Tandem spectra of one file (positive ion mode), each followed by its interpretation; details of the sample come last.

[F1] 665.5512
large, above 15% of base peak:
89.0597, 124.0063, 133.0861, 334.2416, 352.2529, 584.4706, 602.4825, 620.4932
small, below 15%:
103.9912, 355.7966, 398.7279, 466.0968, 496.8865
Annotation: Mass differences fit C2H7N to 620.4932. By mass alone: 89.0597 C4H9O2+. Often a marker: 89.0597 (polyethylene glycol unit); isomers are possible. The spectrum may be mixed. Eluted at 4.3 min. Energy setting: 35.

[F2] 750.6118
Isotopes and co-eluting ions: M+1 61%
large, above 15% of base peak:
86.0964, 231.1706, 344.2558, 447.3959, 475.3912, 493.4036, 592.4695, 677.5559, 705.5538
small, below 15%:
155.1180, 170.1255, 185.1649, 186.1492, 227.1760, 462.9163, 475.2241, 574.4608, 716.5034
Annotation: Mass differences fit C2H7N to 705.5538. By mass alone: 155.1180 C8H15N2O+, 86.0964 C5H12N+. Often a marker: 86.0964 (leucine or isoleucine immonium); isomers are possible. Eluted at 4.3 min. Energy setting: 35.

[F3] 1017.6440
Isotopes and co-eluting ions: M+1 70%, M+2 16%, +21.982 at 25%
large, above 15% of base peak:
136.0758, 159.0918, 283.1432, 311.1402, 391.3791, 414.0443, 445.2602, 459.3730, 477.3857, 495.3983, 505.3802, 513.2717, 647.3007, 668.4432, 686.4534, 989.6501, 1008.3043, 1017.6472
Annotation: Mass differences fit CO to 989.6501. By mass alone: 159.0918 C10H11N2+, 136.0758 C8H10NO+. Often a marker: 159.0918 (tryptophan immonium), 136.0758 (tyrosine immonium); isomers are possible. Eluted at 4.3 min. Energy setting: 35.

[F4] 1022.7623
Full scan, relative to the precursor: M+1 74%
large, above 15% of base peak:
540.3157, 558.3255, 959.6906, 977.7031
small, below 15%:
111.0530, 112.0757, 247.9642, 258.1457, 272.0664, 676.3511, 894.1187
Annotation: Mass differences fit C2H7N to 977.7031. By mass alone: 112.0757 C6H10NO+. Eluted at 4.3 min. Energy setting: 35.

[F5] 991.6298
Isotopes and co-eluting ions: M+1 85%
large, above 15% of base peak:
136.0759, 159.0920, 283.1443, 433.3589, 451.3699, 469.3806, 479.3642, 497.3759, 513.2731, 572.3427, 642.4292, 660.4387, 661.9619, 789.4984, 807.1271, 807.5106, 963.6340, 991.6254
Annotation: Mass differences fit CO to 963.6340. By mass alone: 159.0920 C10H11N2+, 136.0759 C8H10NO+. Often a marker: 159.0920 (tryptophan immonium), 136.0759 (tyrosine immonium); isomers are possible. Eluted at 4.3 min. Energy setting: 35.

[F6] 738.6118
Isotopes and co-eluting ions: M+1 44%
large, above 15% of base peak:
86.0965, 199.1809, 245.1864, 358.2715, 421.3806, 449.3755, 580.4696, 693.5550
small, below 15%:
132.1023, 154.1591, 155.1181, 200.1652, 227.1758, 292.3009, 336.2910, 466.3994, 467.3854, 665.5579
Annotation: By mass alone: 155.1181 C8H15N2O+, 154.1591 C10H20N+, 132.1023 C6H14NO2+, 86.0965 C5H12N+. Often a marker: 86.0965 (leucine or isoleucine immonium); isomers are possible. Eluted at 4.3 min. Energy setting: 35.

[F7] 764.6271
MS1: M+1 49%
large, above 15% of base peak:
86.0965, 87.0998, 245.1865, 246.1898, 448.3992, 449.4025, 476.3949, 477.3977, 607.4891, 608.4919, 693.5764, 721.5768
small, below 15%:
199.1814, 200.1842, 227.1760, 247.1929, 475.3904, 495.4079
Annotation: By mass alone: 86.0965 C5H12N+. Often a marker: 86.0965 (leucine or isoleucine immonium); isomers are possible. Eluted at 4.3 min. Energy setting: 35.

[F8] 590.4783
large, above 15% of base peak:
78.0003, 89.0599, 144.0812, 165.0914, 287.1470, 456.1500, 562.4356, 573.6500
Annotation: Best ion formula, uncertain: C36H64NO5+. A better scan would help confirm this. Eluted at 4.3 min. Energy setting: 35.

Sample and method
Species: Homo sapiens
Acquired on: Obitrap ID-X Tribrid
Decomposition stage: Skeletonised
Clinical group: deceased body donor
Method: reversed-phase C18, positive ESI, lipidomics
Material: tibial bone
Time: 219 days post-mortem
Project: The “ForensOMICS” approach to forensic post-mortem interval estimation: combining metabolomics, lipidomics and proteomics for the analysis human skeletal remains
